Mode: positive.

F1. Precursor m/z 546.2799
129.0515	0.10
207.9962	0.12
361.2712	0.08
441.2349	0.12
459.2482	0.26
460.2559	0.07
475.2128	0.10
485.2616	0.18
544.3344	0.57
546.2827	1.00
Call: Best ion formula, uncertain: C24H46NNaO9P+. Eluted at 4.7 min.

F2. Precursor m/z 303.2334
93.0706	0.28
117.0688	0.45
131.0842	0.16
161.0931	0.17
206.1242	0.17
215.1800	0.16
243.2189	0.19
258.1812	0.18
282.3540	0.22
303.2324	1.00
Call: Best ion formula, uncertain: C20H31O2+. A better scan would help confirm this. Some main peaks are unassigned, so the spectrum may be mixed. Eluted at 4.7 min.

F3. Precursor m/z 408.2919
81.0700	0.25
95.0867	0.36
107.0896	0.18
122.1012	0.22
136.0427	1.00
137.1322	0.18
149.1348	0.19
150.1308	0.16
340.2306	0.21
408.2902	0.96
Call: Low-mass fragments fit 137.1322 C10H17+, 81.0700 C6H9+. Eluted at 5.0 min.

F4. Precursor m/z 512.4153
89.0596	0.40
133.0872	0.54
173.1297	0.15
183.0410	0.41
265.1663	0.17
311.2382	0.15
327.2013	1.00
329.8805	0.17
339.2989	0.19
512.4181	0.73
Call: Best ion formula, uncertain: C26H58NO8+. Eluted at 5.5 min.

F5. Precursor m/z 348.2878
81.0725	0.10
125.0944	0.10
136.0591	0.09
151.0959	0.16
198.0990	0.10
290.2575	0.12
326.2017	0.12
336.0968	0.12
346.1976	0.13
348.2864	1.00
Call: Best ion formula, uncertain: C20H39NNaO2+. This ion alone may not settle the call. Eluted at 6.3 min.

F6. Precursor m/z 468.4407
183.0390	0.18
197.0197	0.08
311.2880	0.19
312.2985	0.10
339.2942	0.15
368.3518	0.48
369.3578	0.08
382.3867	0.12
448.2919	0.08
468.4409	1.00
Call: Best ion formula, uncertain: C29H58NO3+. A better scan would help confirm this. Eluted at 6.6 min.

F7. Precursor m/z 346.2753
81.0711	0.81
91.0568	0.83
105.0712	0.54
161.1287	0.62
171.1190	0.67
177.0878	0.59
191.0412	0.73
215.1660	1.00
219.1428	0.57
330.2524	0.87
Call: Best ion formula, uncertain: C22H36NO2+. A better scan would help confirm this. Some main peaks are unassigned, so the spectrum may be mixed. Eluted at 6.9 min.

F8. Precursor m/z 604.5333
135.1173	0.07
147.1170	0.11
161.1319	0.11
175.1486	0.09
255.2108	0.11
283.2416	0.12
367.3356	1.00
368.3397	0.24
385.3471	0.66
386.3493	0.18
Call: Low-mass fragments fit 147.1170 C11H15+, 135.1173 C10H15+. Eluted at 7.0 min.

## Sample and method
Species: Mus musculus
Instrument: maXis
Study: CalTech murine model autism study
Keywords: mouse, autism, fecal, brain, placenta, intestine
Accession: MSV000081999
